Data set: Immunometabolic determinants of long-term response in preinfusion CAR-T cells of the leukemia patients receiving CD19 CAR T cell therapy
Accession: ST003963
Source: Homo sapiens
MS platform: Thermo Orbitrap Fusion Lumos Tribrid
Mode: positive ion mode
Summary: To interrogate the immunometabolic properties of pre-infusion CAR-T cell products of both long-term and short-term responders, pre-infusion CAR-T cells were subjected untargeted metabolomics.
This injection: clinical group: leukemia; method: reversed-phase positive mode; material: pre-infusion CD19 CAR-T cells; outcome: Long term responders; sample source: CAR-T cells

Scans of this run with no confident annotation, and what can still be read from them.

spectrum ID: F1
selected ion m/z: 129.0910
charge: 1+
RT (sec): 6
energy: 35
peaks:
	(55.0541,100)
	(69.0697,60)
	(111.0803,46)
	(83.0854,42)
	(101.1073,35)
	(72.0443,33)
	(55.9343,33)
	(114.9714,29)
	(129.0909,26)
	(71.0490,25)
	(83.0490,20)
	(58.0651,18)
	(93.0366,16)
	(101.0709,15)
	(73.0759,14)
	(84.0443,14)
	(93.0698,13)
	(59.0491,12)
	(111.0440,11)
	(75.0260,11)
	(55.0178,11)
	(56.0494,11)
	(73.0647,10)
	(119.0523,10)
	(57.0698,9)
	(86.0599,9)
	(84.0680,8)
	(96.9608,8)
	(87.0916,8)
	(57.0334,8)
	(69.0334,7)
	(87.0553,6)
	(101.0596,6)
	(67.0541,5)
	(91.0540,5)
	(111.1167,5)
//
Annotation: The ion is C7H13O2+. This scan alone may not settle the call. (p = 0.98) The spectrum may be mixed.
Peaks: 55.0178: C3H3O+; 55.0541: C4H7+; 57.0334: C3H5O+; 57.0698: C4H9+; 59.0491: C3H7O+; 67.0541: C5H7+; 69.0334: C4H5O+; 69.0697: C5H9+; 71.0490: C4H7O+; 73.0647: C4H9O+; 83.0490: C5H7O+; 83.0854: C6H11+; 93.0698: C7H9+; 101.0596: C5H9O2+; 111.0803: C7H11O+; 129.0909: precursor
Candidates for C7H12O2 [M+H]+, with the chance of each: 5-propyloxolan-2-one, CCCC1CCC(=O)O1 0.30; CC1CCC(=O)OC1C 0.05; none of these 0.65

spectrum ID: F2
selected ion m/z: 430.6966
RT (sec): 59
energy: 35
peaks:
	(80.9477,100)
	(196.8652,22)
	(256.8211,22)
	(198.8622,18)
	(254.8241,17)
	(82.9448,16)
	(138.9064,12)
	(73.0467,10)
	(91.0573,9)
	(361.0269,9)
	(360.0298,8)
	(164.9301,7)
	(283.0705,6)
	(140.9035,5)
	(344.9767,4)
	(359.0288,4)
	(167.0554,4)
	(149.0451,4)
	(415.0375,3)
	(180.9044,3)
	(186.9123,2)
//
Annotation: Reads as inorganic or metal-containing ion. (p = 0.80)

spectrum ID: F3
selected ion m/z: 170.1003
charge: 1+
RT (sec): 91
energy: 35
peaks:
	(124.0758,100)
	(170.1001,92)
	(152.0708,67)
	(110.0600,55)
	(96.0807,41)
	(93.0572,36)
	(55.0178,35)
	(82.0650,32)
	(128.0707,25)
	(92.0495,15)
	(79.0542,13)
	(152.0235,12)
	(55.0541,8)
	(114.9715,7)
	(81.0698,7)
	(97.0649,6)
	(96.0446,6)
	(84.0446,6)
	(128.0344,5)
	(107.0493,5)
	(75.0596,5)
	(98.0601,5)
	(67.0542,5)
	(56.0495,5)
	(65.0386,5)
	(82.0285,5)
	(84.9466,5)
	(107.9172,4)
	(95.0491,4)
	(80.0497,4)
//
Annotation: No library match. No confident formula. Fragments with one fitting formula: 96.0807 C6H10N+, 82.0650 C5H8N+, 81.0698 C6H9+, 79.0542 C6H7+, 67.0542 C5H7+, 55.0541 C4H7+.

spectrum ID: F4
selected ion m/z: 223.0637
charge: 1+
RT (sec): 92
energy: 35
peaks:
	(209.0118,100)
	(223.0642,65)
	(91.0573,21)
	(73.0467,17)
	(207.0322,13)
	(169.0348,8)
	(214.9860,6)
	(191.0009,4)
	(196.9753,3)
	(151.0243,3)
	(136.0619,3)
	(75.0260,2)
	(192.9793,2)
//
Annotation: Reads as metal adduct ion. (p = 0.55)

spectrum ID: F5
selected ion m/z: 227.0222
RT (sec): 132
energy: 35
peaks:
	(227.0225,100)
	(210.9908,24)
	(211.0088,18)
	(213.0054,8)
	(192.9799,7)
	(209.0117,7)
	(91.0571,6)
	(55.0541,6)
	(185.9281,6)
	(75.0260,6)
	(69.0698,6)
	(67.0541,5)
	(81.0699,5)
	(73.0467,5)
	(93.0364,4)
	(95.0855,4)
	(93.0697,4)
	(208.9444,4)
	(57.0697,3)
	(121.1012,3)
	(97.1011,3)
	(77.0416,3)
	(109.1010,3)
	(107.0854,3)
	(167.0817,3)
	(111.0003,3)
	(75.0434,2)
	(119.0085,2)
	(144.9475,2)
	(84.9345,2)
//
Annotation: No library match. No confident formula. Neutral losses: H2O to 209.0117. Fragments with one fitting formula: 75.0434 C3H7O2+, 69.0698 C5H9+, 67.0541 C5H7+, 57.0697 C4H9+, 55.0541 C4H7+. The spectrum may be mixed.

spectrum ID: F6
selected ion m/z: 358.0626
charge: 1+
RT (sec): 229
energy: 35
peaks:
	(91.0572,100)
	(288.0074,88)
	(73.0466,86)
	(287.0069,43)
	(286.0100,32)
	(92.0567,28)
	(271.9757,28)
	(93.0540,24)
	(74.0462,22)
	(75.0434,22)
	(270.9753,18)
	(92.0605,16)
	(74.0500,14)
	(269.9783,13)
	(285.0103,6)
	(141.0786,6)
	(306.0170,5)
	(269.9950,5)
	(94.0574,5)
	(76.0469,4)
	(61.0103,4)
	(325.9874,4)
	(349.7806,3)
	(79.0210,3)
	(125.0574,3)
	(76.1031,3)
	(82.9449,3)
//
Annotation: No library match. No confident formula. Fragments with one fitting formula: 93.0540 C3H9O3+, 75.0434 C3H7O2+.

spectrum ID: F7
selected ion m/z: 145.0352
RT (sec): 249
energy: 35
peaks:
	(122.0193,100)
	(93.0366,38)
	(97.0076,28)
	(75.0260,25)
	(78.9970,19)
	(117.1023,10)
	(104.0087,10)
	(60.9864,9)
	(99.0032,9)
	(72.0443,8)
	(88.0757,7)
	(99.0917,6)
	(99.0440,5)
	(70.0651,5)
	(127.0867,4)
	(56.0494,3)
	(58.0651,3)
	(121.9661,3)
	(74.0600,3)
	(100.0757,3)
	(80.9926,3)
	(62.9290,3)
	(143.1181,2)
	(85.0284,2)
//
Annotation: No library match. No confident formula. Fragments with one fitting formula: 99.0440 C5H7O2+, 72.0443 C3H6NO+. The spectrum may be mixed.

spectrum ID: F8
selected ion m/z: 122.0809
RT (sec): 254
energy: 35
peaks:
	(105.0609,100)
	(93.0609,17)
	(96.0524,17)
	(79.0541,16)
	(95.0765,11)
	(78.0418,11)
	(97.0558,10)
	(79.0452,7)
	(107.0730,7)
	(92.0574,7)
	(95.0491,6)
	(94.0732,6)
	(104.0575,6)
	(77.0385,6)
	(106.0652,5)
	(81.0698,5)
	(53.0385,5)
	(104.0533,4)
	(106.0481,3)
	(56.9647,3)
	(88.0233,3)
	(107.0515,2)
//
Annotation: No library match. No confident formula. The spectrum may be mixed.

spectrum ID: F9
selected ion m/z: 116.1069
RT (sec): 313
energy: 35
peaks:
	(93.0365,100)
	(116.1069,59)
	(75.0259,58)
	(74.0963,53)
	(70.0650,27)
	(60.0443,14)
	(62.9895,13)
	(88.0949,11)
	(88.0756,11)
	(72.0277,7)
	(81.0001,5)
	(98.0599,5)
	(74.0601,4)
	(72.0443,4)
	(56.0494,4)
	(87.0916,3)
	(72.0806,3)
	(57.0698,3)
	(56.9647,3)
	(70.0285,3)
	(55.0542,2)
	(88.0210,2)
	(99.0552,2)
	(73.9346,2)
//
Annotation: Best ion formula, uncertain: C6H14NO+. The spectrum may be mixed.

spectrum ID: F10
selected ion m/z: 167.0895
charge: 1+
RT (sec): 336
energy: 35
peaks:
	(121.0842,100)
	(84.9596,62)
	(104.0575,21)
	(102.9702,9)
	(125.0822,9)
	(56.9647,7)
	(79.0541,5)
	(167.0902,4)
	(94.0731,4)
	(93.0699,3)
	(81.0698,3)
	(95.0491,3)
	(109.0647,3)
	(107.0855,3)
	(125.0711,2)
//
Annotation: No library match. No confident formula. Neutral losses: CH2O2 to 121.0842. Fragments with one fitting formula: 125.0822 C5H9N4+. The spectrum may be mixed.

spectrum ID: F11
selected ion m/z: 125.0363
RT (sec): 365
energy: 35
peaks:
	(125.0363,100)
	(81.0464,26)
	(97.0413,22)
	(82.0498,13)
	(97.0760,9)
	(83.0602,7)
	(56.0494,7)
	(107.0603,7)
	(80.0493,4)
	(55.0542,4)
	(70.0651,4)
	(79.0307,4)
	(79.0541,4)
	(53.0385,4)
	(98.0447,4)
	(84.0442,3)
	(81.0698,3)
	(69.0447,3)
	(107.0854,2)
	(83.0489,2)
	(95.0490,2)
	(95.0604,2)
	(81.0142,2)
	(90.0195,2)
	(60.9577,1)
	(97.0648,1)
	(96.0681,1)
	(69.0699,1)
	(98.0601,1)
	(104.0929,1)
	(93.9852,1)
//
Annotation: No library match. No confident formula. Neutral losses: CO to 97.0413, CO2 to 81.0464. Fragments with one fitting formula: 69.0447 C3H5N2+, 53.0385 C4H5+. The spectrum may be mixed.

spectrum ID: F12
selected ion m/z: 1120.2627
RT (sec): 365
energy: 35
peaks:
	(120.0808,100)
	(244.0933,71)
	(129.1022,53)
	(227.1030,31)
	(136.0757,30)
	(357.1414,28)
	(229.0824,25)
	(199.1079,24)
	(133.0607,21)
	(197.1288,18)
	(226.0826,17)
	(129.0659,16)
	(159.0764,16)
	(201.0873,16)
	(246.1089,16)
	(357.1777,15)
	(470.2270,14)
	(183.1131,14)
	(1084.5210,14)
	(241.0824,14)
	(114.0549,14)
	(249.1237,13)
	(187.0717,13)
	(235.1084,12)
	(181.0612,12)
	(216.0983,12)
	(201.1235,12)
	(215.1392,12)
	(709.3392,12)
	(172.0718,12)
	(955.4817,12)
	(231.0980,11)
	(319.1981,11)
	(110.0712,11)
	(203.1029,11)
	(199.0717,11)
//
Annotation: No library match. No confident formula. Fragments with one fitting formula: 172.0718 C6H10N3O3+, 159.0764 C6H11N2O3+, 136.0757 C8H10NO+, 129.1022 C6H13N2O+, 129.0659 C5H9N2O2+, 120.0808 C8H10N+, 114.0549 C5H8NO2+, 110.0712 C5H8N3+. The spectrum may be mixed.

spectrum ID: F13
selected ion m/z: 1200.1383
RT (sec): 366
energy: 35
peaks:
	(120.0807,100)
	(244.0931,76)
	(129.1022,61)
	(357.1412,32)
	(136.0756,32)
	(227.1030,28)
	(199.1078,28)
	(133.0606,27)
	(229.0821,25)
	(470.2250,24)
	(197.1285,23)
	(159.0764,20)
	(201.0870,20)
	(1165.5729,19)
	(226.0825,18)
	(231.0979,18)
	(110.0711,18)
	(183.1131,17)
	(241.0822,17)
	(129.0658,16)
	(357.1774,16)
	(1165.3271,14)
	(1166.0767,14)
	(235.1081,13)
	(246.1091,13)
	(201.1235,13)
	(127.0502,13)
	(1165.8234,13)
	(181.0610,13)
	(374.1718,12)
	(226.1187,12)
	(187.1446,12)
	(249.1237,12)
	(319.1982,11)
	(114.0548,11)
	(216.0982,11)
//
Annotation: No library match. No confident formula. Fragments with one fitting formula: 159.0764 C6H11N2O3+, 136.0756 C8H10NO+, 129.1022 C6H13N2O+, 129.0658 C5H9N2O2+, 127.0502 C5H7N2O2+, 120.0807 C8H10N+, 114.0548 C5H8NO2+, 110.0711 C5H8N3+. The spectrum may be mixed.

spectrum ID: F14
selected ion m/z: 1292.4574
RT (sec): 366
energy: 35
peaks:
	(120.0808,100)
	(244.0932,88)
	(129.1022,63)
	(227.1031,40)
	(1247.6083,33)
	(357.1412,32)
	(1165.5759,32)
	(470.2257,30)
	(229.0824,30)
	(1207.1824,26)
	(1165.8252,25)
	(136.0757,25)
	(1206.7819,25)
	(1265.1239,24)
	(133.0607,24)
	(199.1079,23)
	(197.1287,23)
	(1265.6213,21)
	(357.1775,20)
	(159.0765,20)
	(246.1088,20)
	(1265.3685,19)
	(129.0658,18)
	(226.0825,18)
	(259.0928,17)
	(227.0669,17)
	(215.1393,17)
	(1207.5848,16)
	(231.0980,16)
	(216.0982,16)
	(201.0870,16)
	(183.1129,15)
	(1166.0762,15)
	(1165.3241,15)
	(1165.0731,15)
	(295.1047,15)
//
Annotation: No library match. No confident formula. Fragments with one fitting formula: 159.0765 C6H11N2O3+, 136.0757 C8H10NO+, 129.1022 C6H13N2O+, 129.0658 C5H9N2O2+, 120.0808 C8H10N+. The spectrum may be mixed.

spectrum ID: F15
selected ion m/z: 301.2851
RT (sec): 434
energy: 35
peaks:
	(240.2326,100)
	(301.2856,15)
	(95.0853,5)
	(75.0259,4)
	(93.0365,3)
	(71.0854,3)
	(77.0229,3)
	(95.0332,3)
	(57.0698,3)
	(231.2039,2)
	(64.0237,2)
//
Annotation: Likely formula C17H36N2O2 ([M+H]+, ion C17H37N2O2+). This scan alone may not settle the call. (p = 0.75).
Peaks: 95.0853: C7H11+; 240.2326: C15H30NO+; 301.2856: precursor
Candidates for C17H36N2O2 [M+H]+, with the chance of each: lauramidopropyl dimethylamine oxide, CCCCCCCCCCCC(=O)NCCC[N+](C)(C)[O-] 0.35; none of these 0.65

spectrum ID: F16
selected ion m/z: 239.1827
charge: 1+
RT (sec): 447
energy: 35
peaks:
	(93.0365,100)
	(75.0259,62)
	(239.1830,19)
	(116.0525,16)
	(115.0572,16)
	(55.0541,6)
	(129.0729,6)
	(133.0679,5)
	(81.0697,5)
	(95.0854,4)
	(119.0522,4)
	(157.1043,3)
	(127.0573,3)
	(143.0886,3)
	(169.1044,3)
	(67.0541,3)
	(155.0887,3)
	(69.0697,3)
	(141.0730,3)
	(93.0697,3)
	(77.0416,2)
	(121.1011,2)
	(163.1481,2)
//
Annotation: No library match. No confident formula. Fragments with one fitting formula: 81.0697 C6H9+, 55.0541 C4H7+.
